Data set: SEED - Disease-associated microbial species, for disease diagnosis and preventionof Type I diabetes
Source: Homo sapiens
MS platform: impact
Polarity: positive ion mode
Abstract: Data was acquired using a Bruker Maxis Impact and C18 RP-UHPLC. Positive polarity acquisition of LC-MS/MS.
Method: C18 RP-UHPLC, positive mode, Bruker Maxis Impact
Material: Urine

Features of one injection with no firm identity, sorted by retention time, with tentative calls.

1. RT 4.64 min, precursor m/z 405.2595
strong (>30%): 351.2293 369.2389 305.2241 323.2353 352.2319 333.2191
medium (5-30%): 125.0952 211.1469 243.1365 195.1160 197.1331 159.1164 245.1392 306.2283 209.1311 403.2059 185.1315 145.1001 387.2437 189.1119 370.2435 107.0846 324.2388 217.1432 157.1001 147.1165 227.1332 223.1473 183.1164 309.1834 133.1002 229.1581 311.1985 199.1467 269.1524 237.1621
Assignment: Tentatively 3a-7,12-diketo-cholanic-acid, CC(CCC(=O)O)C1CCC2C3C(=O)CC4CC(O)CCC4(C)C3CC(=O)C12C or a related isomer (C24H36O5, [M+H]+). Class: Steroids and steroid derivatives. A better scan would help confirm this.
Ranked candidates for C24H36O5 [M+H]+: 3a-7,12-diketo-cholanic-acid, CC(CCC(=O)O)C1CCC2C3C(=O)CC4CC(O)CCC4(C)C3CC(=O)C12C (0.37); CC(CCC(=O)O)C1CC(=O)C2=C3CCC4CC(O)CCC4(C)C3CC(O)C21C (0.04); CC12CCC(O)CC1CC(=O)C1(C)C2CC(=O)C2(C)C(CCCC(=O)O)CCC21 (0.04); 3alpha-Hydroxy-11,12-dioxo-5beta-cholan-24-oic Acid, CC(CCC(=O)O)C1CCC2C3CCC4CC(O)CCC4(C)C3C(=O)C(=O)C12C (0.03); 2beta,3beta-Dihydroxy-6-oxo-5alpha-chol-7-en-24-oic acid, CC(CCC(=O)O)C1CCC2C3=CC(=O)C4CC(O)C(O)CC4(C)C3CCC21C (0.03); none of these (0.49)
Peak formulas, by exact mass: m/z 369.2389 C24H33O3+ loss of 2 H2O; m/z 351.2293 C24H31O2+ loss of 3 H2O; m/z 333.2191 C24H29O+ loss of H8O4; m/z 323.2353 C23H31O+ loss of CH6O4; m/z 311.1985 C21H27O2+ loss of C3H10O3; m/z 309.1834 C21H25O2+ loss of C3H12O3; m/z 305.2241 C23H29+ loss of CH8O5; m/z 245.1392 C12H21O5+ loss of C12H16; m/z 243.1365 C16H19O2+ loss of C8H18O3; m/z 229.1581 C16H21O+ loss of C8H16O4; m/z 217.1432 C11H21O4+ loss of C13H16O; m/z 211.1469 C16H19+ loss of C8H18O5; m/z 209.1311 C16H17+ loss of C8H20O5; m/z 199.1467 C15H19+; m/z 197.1331 C15H17+; m/z 195.1160 C15H15+; m/z 189.1119 C9H17O4+; m/z 185.1315 C14H17+; m/z 183.1164 C14H15+; m/z 159.1164 C12H15+; m/z 157.1001 C12H13+; m/z 147.1165 C11H15+; m/z 145.1001 C11H13+; m/z 133.1002 C10H13+; m/z 125.0952 C8H13O+; m/z 107.0846 C8H11+

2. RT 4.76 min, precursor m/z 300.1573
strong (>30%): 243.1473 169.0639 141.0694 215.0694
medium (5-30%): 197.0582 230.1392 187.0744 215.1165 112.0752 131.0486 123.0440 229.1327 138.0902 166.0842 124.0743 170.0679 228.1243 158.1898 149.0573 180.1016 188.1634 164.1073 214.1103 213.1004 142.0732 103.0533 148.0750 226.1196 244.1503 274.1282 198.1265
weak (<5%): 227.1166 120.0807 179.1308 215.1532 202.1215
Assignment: Tentative composition C18H22NO3+.
Peak formulas, by exact mass: m/z 215.0694 C13H11O3+ loss of C5H11N; m/z 202.1215 C13H16NO+ loss of C5H6O2; m/z 198.1265 C14H16N+ loss of C4H6O3; m/z 197.0582 C13H9O2+ loss of C5H13NO; m/z 187.0744 C12H11O2+ loss of C6H11NO; m/z 180.1016 C10H14NO2+ loss of C8H8O; m/z 169.0639 C12H9O+ loss of C6H13NO2; m/z 164.1073 C10H14NO+ loss of C8H8O2; m/z 148.0750 C9H10NO+ loss of C9H12O2; m/z 141.0694 C11H9+ loss of C7H13NO3; m/z 138.0902 C8H12NO+ loss of C10H10O2; m/z 131.0486 C9H7O+ loss of C9H15NO2; m/z 124.0743 C7H10NO+ loss of C11H12O2; m/z 123.0440 C7H7O2+ loss of C11H15NO; m/z 120.0807 C8H10N+ loss of C10H12O3; m/z 112.0752 C6H10NO+ loss of C12H12O2; m/z 103.0533 C8H7+ loss of C10H15NO3

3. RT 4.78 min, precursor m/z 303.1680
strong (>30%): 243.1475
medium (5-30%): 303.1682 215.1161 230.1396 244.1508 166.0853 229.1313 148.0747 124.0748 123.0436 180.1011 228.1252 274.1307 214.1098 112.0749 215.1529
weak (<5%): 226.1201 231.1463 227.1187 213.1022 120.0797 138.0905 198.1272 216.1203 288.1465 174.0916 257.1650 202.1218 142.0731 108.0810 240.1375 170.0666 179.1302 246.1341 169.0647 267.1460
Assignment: Tentatively CCC1=C(C)C(=O)NC1=Cc1[nH]c(C)c(CCC(=O)O)c1C or a related isomer (C17H22N2O3, [M+H]+). Class: Tetrapyrroles and derivatives.
Ranked candidates for C17H22N2O3 [M+H]+: CCC1=C(C)C(=O)NC1=Cc1[nH]c(C)c(CCC(=O)O)c1C (0.29); CCC1=C(CC)C(=Cc2[nH]cc(CCC(=O)O)c2C)NC1=O (0.05); CCC1=C(C)C(=O)NC1=Cc1cc(C)c(CCCC(=O)O)[nH]1 (0.04); none of these (0.62)
Peak formulas, by exact mass: m/z 303.1682 precursor; m/z 243.1475 C15H19N2O+ loss of C2H4O2; m/z 229.1313 C14H17N2O+ loss of C3H6O2; m/z 227.1187 C14H15N2O+ loss of C3H8O2; m/z 226.1201 C15H16NO+ loss of C2H7NO2; m/z 215.1529 C14H19N2+ loss of C3H4O3; m/z 215.1161 C13H15N2O+ loss of C4H8O2; m/z 213.1022 C13H13N2O+ loss of C4H10O2; m/z 180.1011 C10H14NO2+ loss of C7H9NO; m/z 166.0853 C9H12NO2+ loss of C8H11NO; m/z 148.0747 C9H10NO+ loss of C8H13NO2; m/z 124.0748 C7H10NO+ loss of C10H13NO2; m/z 123.0436 C7H7O2+ loss of C10H16N2O; m/z 112.0749 C6H10NO+ loss of C11H13NO2

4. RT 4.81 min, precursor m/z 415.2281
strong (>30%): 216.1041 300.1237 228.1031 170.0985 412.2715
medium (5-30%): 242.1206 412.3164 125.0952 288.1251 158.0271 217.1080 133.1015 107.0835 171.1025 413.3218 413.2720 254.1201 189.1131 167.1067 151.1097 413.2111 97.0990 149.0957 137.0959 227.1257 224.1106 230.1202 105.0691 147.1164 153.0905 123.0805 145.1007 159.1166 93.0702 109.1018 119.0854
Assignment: Tentative composition C21H35O8+. A better scan would help confirm this. Much of the strong signal is not assigned to this ion.

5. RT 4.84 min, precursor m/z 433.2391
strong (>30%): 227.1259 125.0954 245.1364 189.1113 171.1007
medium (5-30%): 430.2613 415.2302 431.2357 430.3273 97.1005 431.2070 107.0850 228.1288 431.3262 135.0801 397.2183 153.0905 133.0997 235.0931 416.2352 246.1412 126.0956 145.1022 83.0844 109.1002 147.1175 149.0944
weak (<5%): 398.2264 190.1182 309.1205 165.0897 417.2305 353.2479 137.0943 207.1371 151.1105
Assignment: Tentative composition C21H37O9+.
Peak formulas, by exact mass: m/z 415.2302 C21H35O8+ loss of H2O; m/z 397.2183 C21H33O7+ loss of 2 H2O; m/z 309.1205 C12H21O9+ loss of C9H16; m/z 245.1364 C12H21O5+ loss of C9H16O4; m/z 227.1259 C12H19O4+; m/z 207.1371 C13H19O2+; m/z 189.1113 C9H17O4+; m/z 171.1007 C9H15O3+; m/z 165.0897 C10H13O2+; m/z 153.0905 C9H13O2+; m/z 151.1105 C10H15O+; m/z 149.0944 C10H13O+; m/z 147.1175 C11H15+; m/z 145.1022 C11H13+; m/z 137.0943 C9H13O+; m/z 135.0801 C9H11O+; m/z 133.0997 C10H13+; m/z 125.0954 C8H13O+; m/z 109.1002 C8H13+; m/z 107.0850 C8H11+; m/z 97.1005 C7H13+; m/z 83.0844 C6H11+

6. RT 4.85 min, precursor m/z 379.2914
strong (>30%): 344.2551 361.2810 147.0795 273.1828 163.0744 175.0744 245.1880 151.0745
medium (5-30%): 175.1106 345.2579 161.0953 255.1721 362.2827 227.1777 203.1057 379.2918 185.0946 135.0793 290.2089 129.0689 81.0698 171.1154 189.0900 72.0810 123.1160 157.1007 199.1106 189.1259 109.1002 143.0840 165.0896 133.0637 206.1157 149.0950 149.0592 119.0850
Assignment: Likely formula C22H38N2O3 ([M+H]+, ion C22H39N2O3+).
Peak formulas, by exact mass: m/z 379.2918 precursor; m/z 361.2810 C22H37N2O2+ loss of H2O; m/z 344.2551 C22H34NO2+ loss of H2O + NH3; m/z 290.2089 C18H28NO2+ loss of C4H11NO; m/z 255.1721 C13H23N2O3+ loss of C9H16; m/z 227.1777 C12H23N2O2+ loss of C10H16O; m/z 206.1157 C12H16NO2+ loss of C10H23NO; m/z 203.1057 C13H15O2+ loss of C9H24N2O; m/z 199.1106 C14H15O+ loss of C8H24N2O2; m/z 189.1259 C13H17O+ loss of C9H22N2O2; m/z 189.0900 C12H13O2+ loss of C10H26N2O; m/z 185.0946 C13H13O+ loss of C9H26N2O2; m/z 175.1106 C12H15O+; m/z 175.0744 C11H11O2+; m/z 171.1154 C13H15+; m/z 165.0896 C10H13O2+; m/z 163.0744 C10H11O2+; m/z 161.0953 C11H13O+; m/z 157.1007 C12H13+; m/z 151.0745 C9H11O2+; m/z 149.0950 C10H13O+; m/z 149.0592 C9H9O2+; m/z 147.0795 C10H11O+; m/z 143.0840 C11H11+; m/z 135.0793 C9H11O+; m/z 133.0637 C9H9O+; m/z 129.0689 C10H9+; m/z 123.1160 C9H15+; m/z 119.0850 C9H11+; m/z 109.1002 C8H13+; m/z 81.0698 C6H9+; m/z 72.0810 C4H10N+

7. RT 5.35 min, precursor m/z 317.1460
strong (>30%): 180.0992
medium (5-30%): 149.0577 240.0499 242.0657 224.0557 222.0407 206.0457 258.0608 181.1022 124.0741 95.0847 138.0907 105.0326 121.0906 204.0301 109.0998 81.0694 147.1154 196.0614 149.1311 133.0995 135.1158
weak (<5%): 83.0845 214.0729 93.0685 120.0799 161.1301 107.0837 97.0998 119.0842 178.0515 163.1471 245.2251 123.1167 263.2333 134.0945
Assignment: Tentative composition C17H21N2O4+. A better scan would help confirm this. Much of the strong signal is not assigned to this ion.

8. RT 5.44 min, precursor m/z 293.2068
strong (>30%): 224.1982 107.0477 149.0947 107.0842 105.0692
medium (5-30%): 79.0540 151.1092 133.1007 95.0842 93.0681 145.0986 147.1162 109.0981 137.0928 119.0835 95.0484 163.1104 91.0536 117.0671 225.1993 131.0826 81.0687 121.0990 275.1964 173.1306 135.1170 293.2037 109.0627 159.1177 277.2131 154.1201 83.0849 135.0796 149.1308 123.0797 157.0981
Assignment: Tentative composition C18H29O3+. A better scan would help confirm this.
Peak formulas, by exact mass: m/z 173.1306 C13H17+ loss of C5H12O3; m/z 163.1104 C11H15O+ loss of C7H14O2; m/z 159.1177 C12H15+ loss of C6H14O3; m/z 149.1308 C11H17+ loss of C7H12O3; m/z 149.0947 C10H13O+ loss of C8H16O2; m/z 147.1162 C11H15+ loss of C7H14O3; m/z 135.1170 C10H15+ loss of C8H14O3; m/z 135.0796 C9H11O+ loss of C9H18O2; m/z 133.1007 C10H13+ loss of C8H16O3; m/z 123.0797 C8H11O+ loss of C10H18O2; m/z 107.0842 C8H11+ loss of C10H18O3; m/z 107.0477 C7H7O+ loss of C11H22O2; m/z 105.0692 C8H9+ loss of C10H20O3; m/z 95.0842 C7H11+ loss of C11H18O3; m/z 95.0484 C6H7O+ loss of C12H22O2; m/z 93.0681 C7H9+; m/z 91.0536 C7H7+; m/z 83.0849 C6H11+; m/z 81.0687 C6H9+; m/z 79.0540 C6H7+

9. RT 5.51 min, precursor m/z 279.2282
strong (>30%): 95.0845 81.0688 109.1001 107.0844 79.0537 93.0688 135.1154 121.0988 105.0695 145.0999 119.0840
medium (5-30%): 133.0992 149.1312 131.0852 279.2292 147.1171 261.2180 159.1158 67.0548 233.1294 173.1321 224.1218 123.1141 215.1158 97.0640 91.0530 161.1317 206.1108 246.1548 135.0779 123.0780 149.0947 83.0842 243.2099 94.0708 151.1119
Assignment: Tentative composition C18H31O2+. A better scan would help confirm this.
Peak formulas, by exact mass: m/z 279.2292 precursor; m/z 243.2099 C18H27+ loss of 2 H2O; m/z 161.1317 C12H17+ loss of C6H14O2; m/z 151.1119 C10H15O+ loss of C8H16O; m/z 149.1312 C11H17+ loss of C7H14O2; m/z 149.0947 C10H13O+ loss of C8H18O; m/z 147.1171 C11H15+ loss of C7H16O2; m/z 145.0999 C11H13+ loss of C7H18O2; m/z 135.1154 C10H15+ loss of C8H16O2; m/z 131.0852 C10H11+ loss of C8H20O2; m/z 119.0840 C9H11+ loss of C9H20O2; m/z 109.1001 C8H13+ loss of C10H18O2; m/z 107.0844 C8H11+ loss of C10H20O2; m/z 105.0695 C8H9+ loss of C10H22O2; m/z 97.0640 C6H9O+ loss of C12H22O; m/z 95.0845 C7H11+ loss of C11H20O2; m/z 93.0688 C7H9+ loss of C11H22O2; m/z 91.0530 C7H7+ loss of C11H24O2; m/z 83.0842 C6H11+ loss of C12H20O2; m/z 81.0688 C6H9+ loss of C12H22O2; m/z 79.0537 C6H7+; m/z 67.0548 C5H7+

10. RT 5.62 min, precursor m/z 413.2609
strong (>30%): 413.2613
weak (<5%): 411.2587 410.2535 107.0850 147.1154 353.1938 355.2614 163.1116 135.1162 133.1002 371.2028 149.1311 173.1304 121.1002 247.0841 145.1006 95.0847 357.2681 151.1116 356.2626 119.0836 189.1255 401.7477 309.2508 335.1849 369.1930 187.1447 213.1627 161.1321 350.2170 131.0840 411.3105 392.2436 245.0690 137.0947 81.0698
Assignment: Tentative composition C24H38NaO4+. A better scan would help confirm this.
Peak formulas, by exact mass: m/z 413.2613 precursor; m/z 163.1116 C11H15O+; m/z 161.1321 C12H17+; m/z 151.1116 C10H15O+; m/z 81.0698 C6H9+

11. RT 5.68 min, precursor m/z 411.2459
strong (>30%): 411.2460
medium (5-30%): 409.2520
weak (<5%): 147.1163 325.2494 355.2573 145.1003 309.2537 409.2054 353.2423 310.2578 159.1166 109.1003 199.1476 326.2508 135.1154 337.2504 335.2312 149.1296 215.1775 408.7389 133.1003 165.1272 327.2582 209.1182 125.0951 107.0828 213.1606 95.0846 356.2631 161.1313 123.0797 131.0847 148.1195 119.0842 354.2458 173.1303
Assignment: Likely formula C24H36O4 ([M+Na]+, ion C24H36NaO4+). Class: Steroids and steroid derivatives. A better scan would help confirm this.
Ranked candidates for C24H36O4 [M+Na]+: 3,12-Diketocholanic acid, CC(CCC(=O)O)C1CCC2C3CCC4CC(=O)CCC4(C)C3CC(=O)C12C (0.33); 3,7-Diketocholanic acid, CC(CCC(=O)O)C1CCC2C3C(=O)CC4CC(=O)CCC4(C)C3CCC12C (0.04); none of these (0.63)
Peak formulas, by exact mass: m/z 411.2460 precursor; m/z 355.2573 C22H36NaO2+ loss of C2O2; m/z 353.2423 C22H34NaO2+ loss of C2H2O2; m/z 337.2504 C22H34NaO+ loss of C2H2O3; m/z 335.2312 C22H32NaO+ loss of C2H4O3; m/z 325.2494 C21H34NaO+ loss of C3H2O3; m/z 209.1182 C12H17O3+; m/z 165.1272 C11H17O+; m/z 159.1166 C12H15+

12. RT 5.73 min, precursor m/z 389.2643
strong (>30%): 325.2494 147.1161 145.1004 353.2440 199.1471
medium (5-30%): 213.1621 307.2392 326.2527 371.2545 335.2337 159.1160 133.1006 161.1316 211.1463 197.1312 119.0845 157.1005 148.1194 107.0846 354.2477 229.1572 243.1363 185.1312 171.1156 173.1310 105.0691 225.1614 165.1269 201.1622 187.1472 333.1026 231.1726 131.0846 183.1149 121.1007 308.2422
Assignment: [M+H]+ of C24H36O4; best candidate, uncertain: 3,12-Diketocholanic acid, CC(CCC(=O)O)C1CCC2C3CCC4CC(=O)CCC4(C)C3CC(=O)C12C.
Ranked candidates for C24H36O4 [M+H]+: 3,12-Diketocholanic acid, CC(CCC(=O)O)C1CCC2C3CCC4CC(=O)CCC4(C)C3CC(=O)C12C (0.69); 7,12-Dioxo-5beta-cholan-24-oic acid, CC(CCC(=O)O)C1CCC2C3C(=O)CC4CCCCC4(C)C3CC(=O)C12C (0.03); none of these (0.28)
Peak formulas, by exact mass: m/z 371.2545 C24H35O3+ loss of H2O; m/z 353.2440 C24H33O2+ loss of 2 H2O; m/z 335.2337 C24H31O+ loss of 3 H2O; m/z 325.2494 C23H33O+ loss of CH2O2 + H2O; m/z 307.2392 C23H31+ loss of CH6O4; m/z 243.1363 C16H19O2+ loss of C8H18O2; m/z 231.1726 C16H23O+ loss of C8H14O3; m/z 229.1572 C16H21O+ loss of C8H16O3; m/z 225.1614 C17H21+ loss of C7H16O4; m/z 213.1621 C16H21+ loss of C8H16O4; m/z 211.1463 C16H19+ loss of C8H18O4; m/z 201.1622 C15H21+ loss of C9H16O4; m/z 199.1471 C15H19+ loss of C9H18O4; m/z 197.1312 C15H17+ loss of C9H20O4; m/z 187.1472 C14H19+; m/z 185.1312 C14H17+; m/z 183.1149 C14H15+; m/z 173.1310 C13H17+; m/z 171.1156 C13H15+; m/z 165.1269 C11H17O+; m/z 161.1316 C12H17+; m/z 159.1160 C12H15+; m/z 157.1005 C12H13+; m/z 147.1161 C11H15+; m/z 145.1004 C11H13+; m/z 133.1006 C10H13+; m/z 131.0846 C10H11+; m/z 121.1007 C9H13+; m/z 119.0845 C9H11+; m/z 107.0846 C8H11+; m/z 105.0691 C8H9+

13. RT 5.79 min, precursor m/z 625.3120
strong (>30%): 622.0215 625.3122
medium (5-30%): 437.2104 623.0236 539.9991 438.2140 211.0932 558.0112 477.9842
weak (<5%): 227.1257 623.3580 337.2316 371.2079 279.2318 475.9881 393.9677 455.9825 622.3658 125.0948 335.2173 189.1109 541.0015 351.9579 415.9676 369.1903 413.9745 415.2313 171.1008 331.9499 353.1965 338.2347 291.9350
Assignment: Tentative composition C30H50NaO12+. A better scan would help confirm this. Much of the strong signal is not assigned to this ion.

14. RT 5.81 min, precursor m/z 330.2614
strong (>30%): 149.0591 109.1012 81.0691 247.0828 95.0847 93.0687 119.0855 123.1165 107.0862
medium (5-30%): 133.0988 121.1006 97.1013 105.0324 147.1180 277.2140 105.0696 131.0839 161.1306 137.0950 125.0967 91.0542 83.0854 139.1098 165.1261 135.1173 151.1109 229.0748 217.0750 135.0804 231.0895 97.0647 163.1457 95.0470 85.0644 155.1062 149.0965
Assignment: Likely formula C18H32O4 ([M+NH4]+, ion C18H36NO4+).
Peak formulas, by exact mass: m/z 277.2140 C18H29O2+ loss of 2 H2O + NH3; m/z 165.1261 C11H17O+ loss of C7H19NO3; m/z 161.1306 C12H17+ loss of C6H19NO4; m/z 155.1062 C9H15O2+ loss of C9H21NO2; m/z 151.1109 C10H15O+ loss of C8H21NO3; m/z 149.0965 C10H13O+ loss of C8H23NO3; m/z 149.0591 C9H9O2+ loss of C9H27NO2; m/z 147.1180 C11H15+ loss of C7H21NO4; m/z 139.1098 C9H15O+ loss of C9H21NO3; m/z 137.0950 C9H13O+ loss of C9H23NO3; m/z 135.1173 C10H15+ loss of C8H21NO4; m/z 135.0804 C9H11O+ loss of C9H25NO3; m/z 131.0839 C10H11+ loss of C8H25NO4; m/z 125.0967 C8H13O+; m/z 123.1165 C9H15+; m/z 121.1006 C9H13+; m/z 119.0855 C9H11+; m/z 109.1012 C8H13+; m/z 107.0862 C8H11+; m/z 105.0696 C8H9+; m/z 105.0324 C7H5O+; m/z 97.1013 C7H13+; m/z 97.0647 C6H9O+; m/z 95.0847 C7H11+; m/z 93.0687 C7H9+; m/z 91.0542 C7H7+; m/z 85.0644 C5H9O+; m/z 83.0854 C6H11+; m/z 81.0691 C6H9+

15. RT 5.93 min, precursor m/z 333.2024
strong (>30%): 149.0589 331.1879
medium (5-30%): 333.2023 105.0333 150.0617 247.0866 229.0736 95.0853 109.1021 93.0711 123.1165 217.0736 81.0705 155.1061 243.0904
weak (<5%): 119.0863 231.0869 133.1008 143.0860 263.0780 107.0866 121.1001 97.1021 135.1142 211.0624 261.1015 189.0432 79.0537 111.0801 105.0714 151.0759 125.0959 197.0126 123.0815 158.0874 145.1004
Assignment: Tentative composition C20H29O4+. A better scan would help confirm this.
Peak formulas, by exact mass: m/z 333.2023 precursor; m/z 155.1061 C9H15O2+ loss of C11H14O2; m/z 149.0589 C9H9O2+ loss of C11H20O2; m/z 133.1008 C10H13+; m/z 123.1165 C9H15+; m/z 119.0863 C9H11+; m/z 109.1021 C8H13+; m/z 105.0333 C7H5O+; m/z 95.0853 C7H11+; m/z 93.0711 C7H9+; m/z 81.0705 C6H9+

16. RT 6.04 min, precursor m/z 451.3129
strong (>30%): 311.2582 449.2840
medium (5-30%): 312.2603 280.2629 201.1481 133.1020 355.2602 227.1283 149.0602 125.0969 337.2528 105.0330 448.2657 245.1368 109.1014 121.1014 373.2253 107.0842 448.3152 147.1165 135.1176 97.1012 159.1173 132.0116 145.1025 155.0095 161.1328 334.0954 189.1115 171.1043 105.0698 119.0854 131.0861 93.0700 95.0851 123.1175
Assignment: Tentative composition C25H43N2O5+. A better scan would help confirm this.
Peak formulas, by exact mass: m/z 337.2528 C24H33O+ loss of CH10N2O4; m/z 311.2582 C19H35O3+ loss of C6H8N2O2; m/z 280.2629 C18H34NO+ loss of C7H9NO4; m/z 245.1368 C12H21O5+; m/z 227.1283 C12H19O4+; m/z 201.1481 C11H21O3+; m/z 189.1115 C9H17O4+; m/z 161.1328 C12H17+; m/z 159.1173 C12H15+; m/z 155.0095 C5H3N2O4+; m/z 149.0602 C9H9O2+; m/z 147.1165 C11H15+; m/z 145.1025 C11H13+; m/z 135.1176 C10H15+; m/z 133.1020 C10H13+; m/z 131.0861 C10H11+; m/z 125.0969 C8H13O+; m/z 123.1175 C9H15+; m/z 121.1014 C9H13+; m/z 119.0854 C9H11+; m/z 109.1014 C8H13+; m/z 107.0842 C8H11+; m/z 105.0698 C8H9+; m/z 105.0330 C7H5O+; m/z 97.1012 C7H13+; m/z 95.0851 C7H11+; m/z 93.0700 C7H9+
